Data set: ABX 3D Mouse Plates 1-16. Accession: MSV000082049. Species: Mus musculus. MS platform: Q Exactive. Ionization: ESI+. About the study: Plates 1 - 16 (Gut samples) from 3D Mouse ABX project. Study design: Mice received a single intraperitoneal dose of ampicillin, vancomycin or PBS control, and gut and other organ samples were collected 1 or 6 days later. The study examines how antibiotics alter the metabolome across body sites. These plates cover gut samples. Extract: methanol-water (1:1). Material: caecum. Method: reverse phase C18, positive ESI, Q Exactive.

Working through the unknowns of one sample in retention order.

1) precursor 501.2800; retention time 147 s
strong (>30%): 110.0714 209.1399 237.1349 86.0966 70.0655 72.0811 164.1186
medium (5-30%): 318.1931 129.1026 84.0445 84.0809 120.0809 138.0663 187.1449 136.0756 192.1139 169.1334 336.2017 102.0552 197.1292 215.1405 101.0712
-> Ion C23H38N6NaO5+, likely [M+Na]+ of C23H38N6O5; structure open. Class: Polypeptides. This ion alone may not settle the call. Confidence 0.86.
Annotated peaks: 336.2017: C14H27N5NaO3+; 237.1349: C11H17N4O2+; 215.1405: C13H20NaO+; 209.1399: C10H17N4O+; 197.1292: C10H17N2O2+; 192.1139: C10H14N3O+; 187.1449: C9H19N2O2+; 169.1334: C9H17N2O+; 164.1186: C9H14N3+; 138.0663: C6H8N3O+; 136.0756: C8H10NO+; 120.0809: C8H10N+; 110.0714: C5H8N3+; 102.0552: C4H8NO2+; 101.0712: C4H9N2O+; 86.0966: C5H12N+; 84.0809: C5H10N+; 84.0445: C4H6NO+; 72.0811: C4H10N+; 70.0655: C4H8N+

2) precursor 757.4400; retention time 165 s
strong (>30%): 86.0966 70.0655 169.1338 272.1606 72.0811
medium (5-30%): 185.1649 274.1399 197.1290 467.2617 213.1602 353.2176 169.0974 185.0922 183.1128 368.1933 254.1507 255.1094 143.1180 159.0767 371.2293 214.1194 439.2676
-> Fragments with one fitting formula: 169.1338 C9H17N2O+, 169.0974 C8H13N2O2+, 159.0767 C6H11N2O3+, 143.1180 C7H15N2O+, 86.0966 C5H12N+, 72.0811 C4H10N+, 70.0655 C4H8N+.

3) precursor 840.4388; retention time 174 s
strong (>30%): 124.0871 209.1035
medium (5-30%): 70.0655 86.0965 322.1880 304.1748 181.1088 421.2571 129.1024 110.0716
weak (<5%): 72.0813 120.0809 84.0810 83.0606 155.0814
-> A weak lead: LPC 9:1;O, C17H34NO8P, [2M+NH4]+. This ion alone may not settle the call. Confidence 0.53.
Annotated peaks: 304.1748: C14H26NO6+; 124.0871: C6H10N3+; 120.0809: C8H10N+; 110.0716: C5H8N3+; 86.0965: C5H12N+; 72.0813: C4H10N+; 70.0655: C4H8N+

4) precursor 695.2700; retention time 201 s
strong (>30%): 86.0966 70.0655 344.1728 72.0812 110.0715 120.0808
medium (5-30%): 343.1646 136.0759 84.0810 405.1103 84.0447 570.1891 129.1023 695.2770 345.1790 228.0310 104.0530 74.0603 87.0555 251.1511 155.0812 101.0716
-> Fragments with one fitting formula: 136.0759 C8H10NO+, 120.0808 C8H10N+, 110.0715 C5H8N3+, 101.0716 C4H9N2O+, 87.0555 C3H7N2O+, 86.0966 C5H12N+, 84.0810 C5H10N+, 84.0447 C4H6NO+, 74.0603 C3H8NO+, 72.0812 C4H10N+, 70.0655 C4H8N+.

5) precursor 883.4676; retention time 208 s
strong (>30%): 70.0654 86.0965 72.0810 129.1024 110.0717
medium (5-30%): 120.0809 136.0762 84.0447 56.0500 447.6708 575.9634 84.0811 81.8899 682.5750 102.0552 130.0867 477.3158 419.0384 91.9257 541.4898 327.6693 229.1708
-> Fragments with one fitting formula: 136.0762 C8H10NO+, 130.0867 C6H12NO2+, 120.0809 C8H10N+, 102.0552 C4H8NO2+, 86.0965 C5H12N+, 84.0811 C5H10N+, 84.0447 C4H6NO+, 72.0810 C4H10N+, 70.0654 C4H8N+, 56.0500 C3H6N+.

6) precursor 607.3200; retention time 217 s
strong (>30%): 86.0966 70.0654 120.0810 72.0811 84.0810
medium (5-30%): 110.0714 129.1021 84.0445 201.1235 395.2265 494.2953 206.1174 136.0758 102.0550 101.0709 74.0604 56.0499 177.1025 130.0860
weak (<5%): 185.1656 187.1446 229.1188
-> Fragments with one fitting formula: 136.0758 C8H10NO+, 120.0810 C8H10N+, 110.0714 C5H8N3+, 102.0550 C4H8NO2+, 101.0709 C4H9N2O+, 86.0966 C5H12N+, 84.0810 C5H10N+, 84.0445 C4H6NO+, 74.0604 C3H8NO+, 72.0811 C4H10N+, 70.0654 C4H8N+, 56.0499 C3H6N+.

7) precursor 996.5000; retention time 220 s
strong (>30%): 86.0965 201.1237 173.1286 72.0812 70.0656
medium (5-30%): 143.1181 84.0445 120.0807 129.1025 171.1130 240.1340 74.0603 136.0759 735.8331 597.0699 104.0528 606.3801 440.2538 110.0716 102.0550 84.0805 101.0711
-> Fragments with one fitting formula: 173.1286 C8H17N2O2+, 171.1130 C8H15N2O2+, 143.1181 C7H15N2O+, 136.0759 C8H10NO+, 120.0807 C8H10N+, 102.0550 C4H8NO2+, 101.0711 C4H9N2O+, 86.0965 C5H12N+, 84.0805 C5H10N+, 84.0445 C4H6NO+, 74.0603 C3H8NO+, 72.0812 C4H10N+, 70.0656 C4H8N+.

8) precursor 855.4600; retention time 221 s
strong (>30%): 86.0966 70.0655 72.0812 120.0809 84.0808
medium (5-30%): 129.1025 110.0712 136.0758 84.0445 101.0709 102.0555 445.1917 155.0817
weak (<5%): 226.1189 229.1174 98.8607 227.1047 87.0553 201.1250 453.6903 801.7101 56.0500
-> Ion C40H64N8NaO11+, likely [M+Na]+ of C40H64N8O11; structure open. This ion alone may not settle the call. Confidence 0.80.
Annotated peaks: 229.1174: C9H14N6Na+; 226.1189: C10H16N3O3+; 201.1250: C12H18NaO+; 155.0817: C7H11N2O2+; 136.0758: C8H10NO+; 120.0809: C8H10N+; 110.0712: C5H8N3+; 102.0555: C4H8NO2+; 101.0709: C4H9N2O+; 87.0553: C3H7N2O+; 86.0966: C5H12N+; 84.0808: C5H10N+; 84.0445: C4H6NO+; 72.0812: C4H10N+; 70.0655: C4H8N+

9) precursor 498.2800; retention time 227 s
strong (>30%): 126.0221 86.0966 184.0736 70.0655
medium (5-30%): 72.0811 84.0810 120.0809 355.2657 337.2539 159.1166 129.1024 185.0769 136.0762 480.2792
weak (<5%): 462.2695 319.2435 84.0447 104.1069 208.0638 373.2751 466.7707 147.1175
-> Formula candidates: C26H45NO4PS+ 0.09. Fragments with one fitting formula: 159.1166 C12H15+, 136.0762 C8H10NO+, 120.0809 C8H10N+, 86.0966 C5H12N+, 84.0810 C5H10N+, 72.0811 C4H10N+, 70.0655 C4H8N+.

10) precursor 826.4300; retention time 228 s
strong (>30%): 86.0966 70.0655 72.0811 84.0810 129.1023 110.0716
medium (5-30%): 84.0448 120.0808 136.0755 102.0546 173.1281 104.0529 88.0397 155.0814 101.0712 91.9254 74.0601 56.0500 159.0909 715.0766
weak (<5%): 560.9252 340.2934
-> Fragments with one fitting formula: 120.0808 C8H10N+, 110.0716 C5H8N3+, 102.0546 C4H8NO2+, 101.0712 C4H9N2O+, 88.0397 C3H6NO2+, 86.0966 C5H12N+, 84.0810 C5H10N+, 84.0448 C4H6NO+, 74.0601 C3H8NO+, 72.0811 C4H10N+, 70.0655 C4H8N+, 56.0500 C3H6N+.

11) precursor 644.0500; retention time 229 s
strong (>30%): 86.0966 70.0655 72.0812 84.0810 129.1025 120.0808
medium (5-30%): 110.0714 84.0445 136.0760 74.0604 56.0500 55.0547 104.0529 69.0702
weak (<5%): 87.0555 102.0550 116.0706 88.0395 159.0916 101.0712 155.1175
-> Fragments with one fitting formula: 136.0760 C8H10NO+, 120.0808 C8H10N+, 110.0714 C5H8N3+, 86.0966 C5H12N+, 84.0810 C5H10N+, 84.0445 C4H6NO+, 74.0604 C3H8NO+, 72.0812 C4H10N+, 70.0655 C4H8N+, 69.0702 C5H9+, 56.0500 C3H6N+, 55.0547 C4H7+.

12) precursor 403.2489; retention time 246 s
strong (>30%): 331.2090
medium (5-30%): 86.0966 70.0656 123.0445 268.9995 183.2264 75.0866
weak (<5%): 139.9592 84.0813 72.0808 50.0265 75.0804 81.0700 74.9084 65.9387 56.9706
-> Fragments with one fitting formula: 123.0445 C7H7O2+, 86.0966 C5H12N+, 70.0656 C4H8N+.

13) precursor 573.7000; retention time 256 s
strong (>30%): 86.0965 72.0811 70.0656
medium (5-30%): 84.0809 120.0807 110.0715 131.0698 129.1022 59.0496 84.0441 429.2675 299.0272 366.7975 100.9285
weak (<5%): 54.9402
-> Fragments with one fitting formula: 120.0807 C8H10N+, 110.0715 C5H8N3+, 86.0965 C5H12N+, 84.0809 C5H10N+, 84.0441 C4H6NO+, 72.0811 C4H10N+, 70.0656 C4H8N+, 59.0496 C3H7O+.

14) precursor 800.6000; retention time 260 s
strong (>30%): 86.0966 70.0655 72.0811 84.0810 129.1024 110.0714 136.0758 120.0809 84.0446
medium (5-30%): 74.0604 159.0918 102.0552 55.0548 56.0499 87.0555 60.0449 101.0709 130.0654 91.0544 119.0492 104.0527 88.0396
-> Fragments with one fitting formula: 159.0918 C10H11N2+, 136.0758 C8H10NO+, 130.0654 C9H8N+, 120.0809 C8H10N+, 110.0714 C5H8N3+, 102.0552 C4H8NO2+, 101.0709 C4H9N2O+, 91.0544 C7H7+, 88.0396 C3H6NO2+, 87.0555 C3H7N2O+, 86.0966 C5H12N+, 84.0810 C5H10N+, 84.0446 C4H6NO+, 74.0604 C3H8NO+, 72.0811 C4H10N+, 70.0655 C4H8N+, 60.0449 C2H6NO+, 56.0499 C3H6N+, 55.0548 C4H7+.

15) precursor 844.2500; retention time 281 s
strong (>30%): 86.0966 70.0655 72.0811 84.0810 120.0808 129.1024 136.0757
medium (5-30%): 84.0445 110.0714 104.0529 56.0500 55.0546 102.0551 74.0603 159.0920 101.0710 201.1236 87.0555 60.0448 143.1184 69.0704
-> Fragments with one fitting formula: 159.0920 C10H11N2+, 143.1184 C7H15N2O+, 136.0757 C8H10NO+, 120.0808 C8H10N+, 110.0714 C5H8N3+, 102.0551 C4H8NO2+, 101.0710 C4H9N2O+, 87.0555 C3H7N2O+, 86.0966 C5H12N+, 84.0810 C5H10N+, 84.0445 C4H6NO+, 74.0603 C3H8NO+, 72.0811 C4H10N+, 70.0655 C4H8N+, 69.0704 C5H9+, 60.0448 C2H6NO+, 56.0500 C3H6N+, 55.0546 C4H7+.

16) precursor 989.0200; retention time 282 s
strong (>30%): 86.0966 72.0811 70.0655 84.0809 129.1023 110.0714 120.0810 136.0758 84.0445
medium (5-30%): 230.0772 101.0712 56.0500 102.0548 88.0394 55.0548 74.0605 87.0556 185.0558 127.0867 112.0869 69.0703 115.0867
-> Fragments with one fitting formula: 136.0758 C8H10NO+, 127.0867 C6H11N2O+, 120.0810 C8H10N+, 115.0867 C5H11N2O+, 112.0869 C5H10N3+, 110.0714 C5H8N3+, 102.0548 C4H8NO2+, 101.0712 C4H9N2O+, 88.0394 C3H6NO2+, 87.0556 C3H7N2O+, 86.0966 C5H12N+, 84.0809 C5H10N+, 84.0445 C4H6NO+, 74.0605 C3H8NO+, 72.0811 C4H10N+, 70.0655 C4H8N+, 69.0703 C5H9+, 56.0500 C3H6N+, 55.0548 C4H7+.

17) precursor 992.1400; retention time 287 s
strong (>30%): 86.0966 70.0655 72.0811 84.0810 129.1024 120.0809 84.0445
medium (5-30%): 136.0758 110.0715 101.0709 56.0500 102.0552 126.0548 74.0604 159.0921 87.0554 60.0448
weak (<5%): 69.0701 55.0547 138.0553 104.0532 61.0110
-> Fragments with one fitting formula: 159.0921 C10H11N2+, 136.0758 C8H10NO+, 120.0809 C8H10N+, 110.0715 C5H8N3+, 102.0552 C4H8NO2+, 101.0709 C4H9N2O+, 87.0554 C3H7N2O+, 86.0966 C5H12N+, 84.0810 C5H10N+, 84.0445 C4H6NO+, 74.0604 C3H8NO+, 72.0811 C4H10N+, 70.0655 C4H8N+, 60.0448 C2H6NO+, 56.0500 C3H6N+.

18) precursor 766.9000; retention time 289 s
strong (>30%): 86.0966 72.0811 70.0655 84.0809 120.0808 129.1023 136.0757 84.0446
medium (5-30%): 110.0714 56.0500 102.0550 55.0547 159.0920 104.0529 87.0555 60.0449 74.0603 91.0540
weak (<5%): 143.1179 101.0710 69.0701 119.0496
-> Fragments with one fitting formula: 159.0920 C10H11N2+, 136.0757 C8H10NO+, 120.0808 C8H10N+, 110.0714 C5H8N3+, 102.0550 C4H8NO2+, 91.0540 C7H7+, 87.0555 C3H7N2O+, 86.0966 C5H12N+, 84.0809 C5H10N+, 84.0446 C4H6NO+, 74.0603 C3H8NO+, 72.0811 C4H10N+, 70.0655 C4H8N+, 60.0449 C2H6NO+, 56.0500 C3H6N+, 55.0547 C4H7+.

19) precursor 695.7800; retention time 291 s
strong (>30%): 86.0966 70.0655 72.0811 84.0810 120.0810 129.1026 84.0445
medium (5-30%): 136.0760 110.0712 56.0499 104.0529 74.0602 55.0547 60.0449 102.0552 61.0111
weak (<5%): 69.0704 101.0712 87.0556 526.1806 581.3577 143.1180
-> Fragments with one fitting formula: 136.0760 C8H10NO+, 120.0810 C8H10N+, 110.0712 C5H8N3+, 102.0552 C4H8NO2+, 86.0966 C5H12N+, 84.0810 C5H10N+, 84.0445 C4H6NO+, 74.0602 C3H8NO+, 72.0811 C4H10N+, 70.0655 C4H8N+, 60.0449 C2H6NO+, 56.0499 C3H6N+, 55.0547 C4H7+.

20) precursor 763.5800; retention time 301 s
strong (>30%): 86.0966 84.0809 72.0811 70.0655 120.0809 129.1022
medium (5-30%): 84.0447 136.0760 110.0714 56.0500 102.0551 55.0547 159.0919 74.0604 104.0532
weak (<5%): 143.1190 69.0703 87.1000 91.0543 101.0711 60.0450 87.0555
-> Fragments with one fitting formula: 159.0919 C10H11N2+, 136.0760 C8H10NO+, 120.0809 C8H10N+, 110.0714 C5H8N3+, 102.0551 C4H8NO2+, 86.0966 C5H12N+, 84.0809 C5H10N+, 84.0447 C4H6NO+, 74.0604 C3H8NO+, 72.0811 C4H10N+, 70.0655 C4H8N+, 56.0500 C3H6N+, 55.0547 C4H7+.

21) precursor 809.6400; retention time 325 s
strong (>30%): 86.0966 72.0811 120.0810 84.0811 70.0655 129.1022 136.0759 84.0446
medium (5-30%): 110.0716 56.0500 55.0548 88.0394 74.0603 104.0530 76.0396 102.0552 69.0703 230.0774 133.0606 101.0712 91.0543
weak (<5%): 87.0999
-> Fragments with one fitting formula: 136.0759 C8H10NO+, 120.0810 C8H10N+, 102.0552 C4H8NO2+, 101.0712 C4H9N2O+, 91.0543 C7H7+, 88.0394 C3H6NO2+, 86.0966 C5H12N+, 84.0811 C5H10N+, 84.0446 C4H6NO+, 76.0396 C2H6NO2+, 74.0603 C3H8NO+, 72.0811 C4H10N+, 70.0655 C4H8N+, 69.0703 C5H9+, 56.0500 C3H6N+, 55.0548 C4H7+.

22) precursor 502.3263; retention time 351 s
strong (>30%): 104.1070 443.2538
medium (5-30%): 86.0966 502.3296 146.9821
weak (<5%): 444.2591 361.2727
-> Ion C24H50NNaO6P+, likely [M+Na]+ of C24H50NO6P; structure open. Class: Glycerophospholipids. Confidence 0.99.
Annotated peaks: 502.3296: C24H50NNaO6P+ (precursor); 443.2538: C21H41NaO6P+; 146.9821: C2H5NaO4P+; 104.1070: C5H14NO+; 86.0966: C5H12N+
